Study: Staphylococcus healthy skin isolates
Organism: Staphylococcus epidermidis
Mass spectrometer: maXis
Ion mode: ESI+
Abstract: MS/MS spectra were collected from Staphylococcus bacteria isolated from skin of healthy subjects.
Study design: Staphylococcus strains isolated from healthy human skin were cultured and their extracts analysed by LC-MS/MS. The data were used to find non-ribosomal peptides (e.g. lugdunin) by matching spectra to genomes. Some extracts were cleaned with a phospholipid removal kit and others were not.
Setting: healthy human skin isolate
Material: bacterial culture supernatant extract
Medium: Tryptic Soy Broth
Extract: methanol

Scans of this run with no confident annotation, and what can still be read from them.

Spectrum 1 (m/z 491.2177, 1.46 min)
182.045, 26 C8H8NO4+
203.100, 20
229.154, 100 C11H21N2O3+
230.158, 12
231.096, 25
261.089, 24
263.071, 23
489.232, 13
489.268, 18
491.221, 38 C20H35N4O8S+ precursor
Annotation: Ion C20H35N4O8S+, likely [M+H]+ of C20H34N4O8S; structure open. This scan alone may not settle the call.

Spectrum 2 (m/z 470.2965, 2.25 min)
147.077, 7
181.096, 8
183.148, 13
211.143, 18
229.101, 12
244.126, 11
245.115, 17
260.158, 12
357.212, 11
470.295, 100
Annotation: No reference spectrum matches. No formula scored well.

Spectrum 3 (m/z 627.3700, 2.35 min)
215.138, 47 C10H19N2O3+
216.099, 3
216.144, 5
244.128, 19
244.166, 4
272.160, 17 C12H22N3O4+
344.185, 4
385.243, 100
386.246, 20
627.361, 10
Annotation: Ion C29H51N6O9+, likely [M+H]+ of C29H50N6O9; structure open.

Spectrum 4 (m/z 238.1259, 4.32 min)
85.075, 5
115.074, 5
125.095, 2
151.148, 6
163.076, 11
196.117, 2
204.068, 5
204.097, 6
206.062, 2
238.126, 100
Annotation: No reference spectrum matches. No formula scored well. Mass differences fit C2H2O to 196.117. Low-mass fragments fit 85.075 C4H9N2+.

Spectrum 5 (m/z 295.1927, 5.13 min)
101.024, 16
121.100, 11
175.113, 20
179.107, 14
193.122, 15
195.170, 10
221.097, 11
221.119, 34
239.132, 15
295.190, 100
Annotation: The ion is C17H27O4+. This scan alone may not settle the call.

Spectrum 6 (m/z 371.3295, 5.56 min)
95.090, 4
113.070, 7 C5H9N2O+
115.087, 49 C5H11N2O+
116.071, 14 C5H10NO2+
159.073, 9
335.305, 8 C21H39N2O+ loss of 2 H2O
353.311, 30
354.299, 13 C21H40NO3+ loss of NH3
355.314, 7
371.327, 100 C21H43N2O3+ precursor
Annotation: Best ion formula, uncertain: C21H43N2O3+.

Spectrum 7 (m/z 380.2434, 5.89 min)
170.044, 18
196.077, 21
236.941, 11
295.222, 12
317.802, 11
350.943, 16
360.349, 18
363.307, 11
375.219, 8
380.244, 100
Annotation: The ion is C19H35NNaO5+. Another ion of the same compound would help confirm this.

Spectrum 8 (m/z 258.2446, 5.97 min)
97.100, 35 C7H13+
193.054, 47
230.226, 100
239.131, 54
240.230, 99 C15H30NO+ loss of H2O
243.109, 54
Annotation: Best ion formula, uncertain: C15H32NO2+. This scan alone may not settle the call.

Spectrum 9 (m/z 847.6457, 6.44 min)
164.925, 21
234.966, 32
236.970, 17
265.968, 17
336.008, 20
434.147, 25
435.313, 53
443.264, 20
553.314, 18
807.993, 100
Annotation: The ion is C46H88N4NaO8+. Another ion of the same compound would help confirm this. Much of the strong signal is not assigned to this ion.

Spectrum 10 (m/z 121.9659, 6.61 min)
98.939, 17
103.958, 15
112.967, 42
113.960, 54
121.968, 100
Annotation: Reads as inorganic or metal-containing ion.

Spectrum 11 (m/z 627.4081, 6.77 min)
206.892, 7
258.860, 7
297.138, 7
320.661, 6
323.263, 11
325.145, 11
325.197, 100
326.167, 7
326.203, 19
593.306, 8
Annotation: Tentatively dibutyl 2-butoxybutanedioate, CCCCOC(=O)CC(OCCCC)C(=O)OCCCC (C16H30O5, [2M+Na]+). Another ion of the same compound would help confirm this.

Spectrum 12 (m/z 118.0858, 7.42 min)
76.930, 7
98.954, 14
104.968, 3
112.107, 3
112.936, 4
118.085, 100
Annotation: Best ion formula, uncertain: C5H12NO2+.

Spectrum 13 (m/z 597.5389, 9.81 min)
187.139, 9
299.255, 100 C18H35O3+
300.260, 16
327.281, 28
328.282, 10
355.321, 61 C22H43O3+
356.323, 42
357.322, 13
579.533, 59 C37H71O4+ loss of H2O
580.539, 19
Annotation: Best ion formula, uncertain: C37H73O5+. Likely class: Glycerolipids.

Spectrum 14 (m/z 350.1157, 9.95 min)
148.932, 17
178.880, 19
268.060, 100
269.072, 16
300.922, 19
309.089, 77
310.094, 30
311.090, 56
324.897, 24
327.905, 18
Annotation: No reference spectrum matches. Ranked ion formulas (unconfirmed): C17H21NO5P+ 0.33.
